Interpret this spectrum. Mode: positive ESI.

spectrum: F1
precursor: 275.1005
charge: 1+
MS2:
80.9482   41
82.9450   9
84.0446   42 C4H6NO+
84.0809   15 C5H10N+
85.0286   11 C4H5O2+
128.0322   8 C3H7NNaO3+
130.0502   100 C5H8NO3+
130.0865   14 C6H12NO2+
147.0768   63 C5H11N2O3+
275.1001   11 precursor
END
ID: [M+Na]+ of C12H16N2O4; a weak lead is H-Phe-Ser-OH, NC(Cc1ccccc1)C(=O)NC(CO)C(=O)O or something close to it. Class: Carboxylic acids and derivatives. This ion alone may not settle the call. Confidence 0.68. It comes off at 0.5 min.
